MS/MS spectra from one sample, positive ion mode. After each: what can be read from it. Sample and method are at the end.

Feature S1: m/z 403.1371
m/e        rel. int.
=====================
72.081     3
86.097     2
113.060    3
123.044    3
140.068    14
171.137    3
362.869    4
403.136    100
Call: Tentative formulas, best first: C20H20N4NaO4+ (score 0.08, explains 86%). Fragments with one fitting formula: 123.044 C7H7O2+, 113.060 C6H9O2+, 86.097 C5H12N+, 72.081 C4H10N+. Often a marker: 86.097 (leucine or isoleucine immonium); isomers are possible. It comes off at 1.0 min.

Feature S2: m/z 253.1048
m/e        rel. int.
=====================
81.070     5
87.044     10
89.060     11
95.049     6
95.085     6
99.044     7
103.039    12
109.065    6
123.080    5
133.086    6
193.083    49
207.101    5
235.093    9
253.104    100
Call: Tentative composition C11H18NaO5+. Another ion of the same compound would help confirm this. (p = 0.68). It comes off at 0.9 min.
Annotated peaks: 253.104 precursor | 235.093 C11H16NaO4+ (loss of H2O) | 193.083 C9H14NaO3+ (loss of C2H4O2) | 133.086 C6H13O3+ | 123.080 C8H11O+ | 109.065 C7H9O+ | 103.039 C4H7O3+ | 99.044 C5H7O2+ | 95.085 C7H11+ | 95.049 C6H7O+ | 89.060 C4H9O2+ | 87.044 C4H7O2+ | 81.070 C6H9+

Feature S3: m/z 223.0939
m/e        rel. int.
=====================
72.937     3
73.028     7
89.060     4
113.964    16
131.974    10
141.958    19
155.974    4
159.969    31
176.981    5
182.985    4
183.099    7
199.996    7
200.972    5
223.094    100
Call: The ion is C10H16NaO4+. Another ion of the same compound would help confirm this. It comes off at 0.9 min.

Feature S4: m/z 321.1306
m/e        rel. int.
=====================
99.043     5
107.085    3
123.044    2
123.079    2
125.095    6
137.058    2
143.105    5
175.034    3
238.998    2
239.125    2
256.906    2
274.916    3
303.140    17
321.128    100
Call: Fragments with one fitting formula: 123.044 C7H7O2+, 107.085 C8H11+. It comes off at 0.9 min.

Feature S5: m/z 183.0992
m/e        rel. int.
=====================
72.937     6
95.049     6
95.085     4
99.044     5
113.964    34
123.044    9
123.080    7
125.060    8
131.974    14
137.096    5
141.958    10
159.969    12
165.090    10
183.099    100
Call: Tentative composition C6H11N6O+. A better scan would help confirm this. It comes off at 0.8 min.

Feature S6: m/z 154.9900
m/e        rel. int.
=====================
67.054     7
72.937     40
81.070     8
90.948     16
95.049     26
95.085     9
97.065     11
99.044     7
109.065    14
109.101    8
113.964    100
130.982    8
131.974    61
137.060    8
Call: Probably not a sample metabolite as such: iron adduct ion, FeC4H7N2O+. (p = 0.89). It comes off at 0.8 min.

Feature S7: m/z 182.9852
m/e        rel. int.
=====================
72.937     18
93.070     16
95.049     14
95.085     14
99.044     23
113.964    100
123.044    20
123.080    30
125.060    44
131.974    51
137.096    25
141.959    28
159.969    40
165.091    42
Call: Probably not a sample metabolite as such: iron adduct ion, FeC5H7N2O2+. (p = 0.93). It comes off at 1.0 min.

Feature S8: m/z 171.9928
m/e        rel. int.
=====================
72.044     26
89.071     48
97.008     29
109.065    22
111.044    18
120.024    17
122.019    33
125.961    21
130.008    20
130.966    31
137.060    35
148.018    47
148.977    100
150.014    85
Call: Probably not a sample metabolite as such: iron adduct ion, FeC4H8N2O2+. A better scan would help confirm this. (p = 0.92). It comes off at 1.1 min.

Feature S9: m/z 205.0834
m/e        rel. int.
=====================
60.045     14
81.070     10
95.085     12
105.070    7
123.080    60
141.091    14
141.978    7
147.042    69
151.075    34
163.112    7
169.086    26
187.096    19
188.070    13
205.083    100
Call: Tentative composition C10H14NaO3+. (p = 0.59). It comes off at 1.1 min.
Annotated peaks: 205.083 precursor | 169.086 C9H13O3+ (loss of CHNa) | 151.075 C9H11O2+ (loss of CH3NaO) | 147.042 C7H8NaO2+ (loss of C3H6O) | 141.091 C8H13O2+ (loss of C2HNaO) | 123.080 C8H11O+ (loss of C2H3NaO2) | 105.070 C8H9+ | 95.085 C7H11+ | 81.070 C6H9+

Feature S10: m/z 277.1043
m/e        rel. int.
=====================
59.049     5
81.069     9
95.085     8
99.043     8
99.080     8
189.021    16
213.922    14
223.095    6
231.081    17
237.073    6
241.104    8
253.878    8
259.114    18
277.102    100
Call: Fragments with one fitting formula: 95.085 C7H11+, 81.069 C6H9+, 59.049 C3H7O+. It comes off at 0.9 min.

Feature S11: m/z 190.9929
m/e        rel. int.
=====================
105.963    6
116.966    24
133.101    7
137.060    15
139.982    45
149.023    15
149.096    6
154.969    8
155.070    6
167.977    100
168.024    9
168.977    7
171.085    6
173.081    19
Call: Reads as inorganic or metal-containing ion. A better scan would help confirm this. (p = 0.78). It comes off at 0.9 min.

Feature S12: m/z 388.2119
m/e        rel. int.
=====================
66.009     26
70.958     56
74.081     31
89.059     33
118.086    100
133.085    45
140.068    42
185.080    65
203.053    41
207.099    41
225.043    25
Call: Tentative composition C22H30NO5+. A better scan would help confirm this. It comes off at 1.1 min.

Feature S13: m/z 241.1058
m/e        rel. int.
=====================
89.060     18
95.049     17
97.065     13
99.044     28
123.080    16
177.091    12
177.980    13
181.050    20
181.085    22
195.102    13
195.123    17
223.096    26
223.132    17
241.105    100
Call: Losses from the precursor: H2O to 223.096, C2H4O2 to 181.085, CH2O2 + H2O to 177.091, C6H10O4 to 95.049. Fragments with one fitting formula: 123.080 C8H11O+, 99.044 C5H7O2+, 97.065 C6H9O+, 95.049 C6H7O+, 89.060 C4H9O2+. Often a marker: 89.060 (polyethylene glycol unit); isomers are possible. It comes off at 1.2 min.

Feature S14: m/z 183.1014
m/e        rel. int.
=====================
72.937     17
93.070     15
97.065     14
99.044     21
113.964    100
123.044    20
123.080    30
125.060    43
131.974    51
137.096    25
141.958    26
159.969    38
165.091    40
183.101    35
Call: C10H15O3+; most likely C10H14O3 as [M+H]+. No structure assigned. (p = 0.81). It comes off at 1.0 min.
Annotated peaks: 183.101 precursor | 165.091 C10H13O2+ (loss of H2O) | 137.096 C9H13O+ (loss of CH2O2) | 125.060 C7H9O2+ (loss of C3H6O) | 123.080 C8H11O+ (loss of C2H4O2) | 123.044 C7H7O2+ (loss of C3H8O) | 99.044 C5H7O2+ (loss of C5H8O) | 97.065 C6H9O+ (loss of C4H6O2) | 93.070 C7H9+ (loss of C3H6O3)

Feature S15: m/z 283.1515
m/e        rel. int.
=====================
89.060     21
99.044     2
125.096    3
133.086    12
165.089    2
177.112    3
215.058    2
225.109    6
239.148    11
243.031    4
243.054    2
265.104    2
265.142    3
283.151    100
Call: Tentative composition C13H24NaO5+. (p = 0.59). It comes off at 0.9 min.
Annotated peaks: 283.151 precursor | 225.109 C10H18NaO4+ (loss of C3H6O) | 177.112 C8H17O4+ | 165.089 C8H14NaO2+ | 133.086 C6H13O3+ | 99.044 C5H7O2+ | 89.060 C4H9O2+

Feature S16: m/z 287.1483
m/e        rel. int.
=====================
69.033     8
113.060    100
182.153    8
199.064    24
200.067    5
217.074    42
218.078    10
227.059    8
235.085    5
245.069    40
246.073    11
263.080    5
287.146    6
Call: [M+H]+ of C14H22O6, probably C=C(C)C(=O)OCCOCCOCCOC(=O)C(=C)C. It comes off at 0.8 min.

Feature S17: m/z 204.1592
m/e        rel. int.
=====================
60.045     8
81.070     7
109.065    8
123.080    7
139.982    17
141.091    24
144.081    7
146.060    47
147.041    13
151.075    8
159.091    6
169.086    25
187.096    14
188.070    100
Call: Tentative composition C10H22NO3+. The call may need more than this one scan. Some main peaks are unassigned, so the spectrum may be mixed. It comes off at 0.8 min.

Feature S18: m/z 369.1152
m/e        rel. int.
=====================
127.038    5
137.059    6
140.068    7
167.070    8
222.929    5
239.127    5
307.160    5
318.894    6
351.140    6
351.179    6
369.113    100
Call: C15H22NaO9+; most likely C15H22O9 as [M+Na]+. No structure assigned. It comes off at 1.2 min.

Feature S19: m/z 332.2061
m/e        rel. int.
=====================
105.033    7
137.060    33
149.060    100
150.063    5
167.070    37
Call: Tentative composition C16H30NO6+. A better scan would help confirm this. (p = 0.73). It comes off at 0.8 min.
Annotated peaks: 167.070 C9H11O3+ | 149.060 C9H9O2+ | 137.060 C8H9O2+ | 105.033 C7H5O+

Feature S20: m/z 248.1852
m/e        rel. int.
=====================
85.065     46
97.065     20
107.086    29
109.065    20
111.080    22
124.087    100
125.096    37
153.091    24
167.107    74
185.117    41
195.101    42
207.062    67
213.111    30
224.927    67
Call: Tentative composition C12H26NO4+. (p = 0.59). It comes off at 0.8 min.
Annotated peaks: 185.117 C10H17O3+ (loss of C2H9NO) | 167.107 C10H15O2+ (loss of C2H11NO2) | 153.091 C9H13O2+ (loss of C3H13NO2) | 111.080 C7H11O+ | 109.065 C7H9O+ | 107.086 C8H11+ | 97.065 C6H9O+ | 85.065 C5H9O+

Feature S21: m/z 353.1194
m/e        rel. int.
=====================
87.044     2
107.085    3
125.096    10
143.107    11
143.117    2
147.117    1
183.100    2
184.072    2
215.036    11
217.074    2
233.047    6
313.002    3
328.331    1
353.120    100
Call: Tentative composition C15H22NaO8+. It comes off at 0.8 min.

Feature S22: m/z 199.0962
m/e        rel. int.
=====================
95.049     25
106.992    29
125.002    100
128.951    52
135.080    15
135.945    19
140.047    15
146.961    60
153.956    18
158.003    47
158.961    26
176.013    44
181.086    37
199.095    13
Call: C10H15O4+; most likely C10H14O4 as [M+H]+. No structure assigned. Some main peaks are unassigned, so the spectrum may be mixed. It comes off at 1.0 min.

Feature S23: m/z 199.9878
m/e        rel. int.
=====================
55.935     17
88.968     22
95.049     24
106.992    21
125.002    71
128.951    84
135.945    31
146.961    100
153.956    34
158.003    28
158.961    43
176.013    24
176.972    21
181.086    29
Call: Probably not a sample metabolite as such: iron adduct ion, FeC5H8N2O3+. (p = 0.95). It comes off at 0.9 min.

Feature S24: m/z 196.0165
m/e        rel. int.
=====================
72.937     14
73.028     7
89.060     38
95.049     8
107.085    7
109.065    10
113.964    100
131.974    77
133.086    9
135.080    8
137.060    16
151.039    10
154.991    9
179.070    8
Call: Probably not a sample metabolite as such: iron adduct ion, FeC6H10N3O+. (p = 0.73). It comes off at 0.9 min.

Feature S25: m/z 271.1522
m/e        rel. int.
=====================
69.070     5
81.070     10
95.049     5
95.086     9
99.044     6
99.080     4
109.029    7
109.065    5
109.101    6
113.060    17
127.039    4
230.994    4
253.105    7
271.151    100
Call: Fragments with one fitting formula: 127.039 C6H7O3+, 113.060 C6H9O2+, 109.101 C8H13+, 109.065 C7H9O+, 109.029 C6H5O2+, 99.080 C6H11O+, 99.044 C5H7O2+, 95.086 C7H11+, 95.049 C6H7O+, 81.070 C6H9+, 69.070 C5H9+. It comes off at 0.9 min.

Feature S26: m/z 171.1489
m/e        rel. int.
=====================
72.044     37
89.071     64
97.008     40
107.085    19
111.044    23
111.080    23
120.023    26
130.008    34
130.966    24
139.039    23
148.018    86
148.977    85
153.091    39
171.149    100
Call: The ion is C9H19N2O+. A better scan would help confirm this. Some main peaks are unassigned, so the spectrum may be mixed. It comes off at 0.8 min.

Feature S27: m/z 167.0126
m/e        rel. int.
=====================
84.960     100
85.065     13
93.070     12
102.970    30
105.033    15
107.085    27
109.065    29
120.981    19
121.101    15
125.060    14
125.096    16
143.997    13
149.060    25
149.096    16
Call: Reads as inorganic or metal-containing ion. A better scan would help confirm this. (p = 0.78). It comes off at 0.8 min.

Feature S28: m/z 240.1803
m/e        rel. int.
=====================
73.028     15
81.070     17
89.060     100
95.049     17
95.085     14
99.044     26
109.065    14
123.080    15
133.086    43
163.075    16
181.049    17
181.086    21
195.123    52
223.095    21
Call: C10H26NO5+; most likely C10H22O5 as [M+NH4]+. No structure assigned. A better scan would help confirm this. (p = 0.90). It comes off at 1.0 min.
Annotated peaks: 195.123 C8H19O5+ (loss of C2H7N) | 123.080 C8H11O+ | 109.065 C7H9O+ | 99.044 C5H7O2+ | 95.085 C7H11+ | 95.049 C6H7O+ | 89.060 C4H9O2+ | 81.070 C6H9+ | 73.028 C3H5O2+

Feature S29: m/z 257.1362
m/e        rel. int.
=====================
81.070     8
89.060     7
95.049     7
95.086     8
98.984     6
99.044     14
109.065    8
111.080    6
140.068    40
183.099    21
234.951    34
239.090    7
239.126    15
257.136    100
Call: Losses from the precursor: H2O to 239.126. Fragments with one fitting formula: 95.086 C7H11+, 89.060 C4H9O2+, 81.070 C6H9+. Often a marker: 89.060 (polyethylene glycol unit); isomers are possible. It comes off at 1.1 min.

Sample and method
Source given for the study: built environment
Acquired on: Q Exactive
Preparation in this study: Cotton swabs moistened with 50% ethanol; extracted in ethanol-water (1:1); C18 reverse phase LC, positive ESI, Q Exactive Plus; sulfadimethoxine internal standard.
Sample: surface location: elevator_floorButton; material: metal surface swab; setting: teaching building; method: C18 positive ESI Q Exactive Plus; extract: 50% ethanol
Data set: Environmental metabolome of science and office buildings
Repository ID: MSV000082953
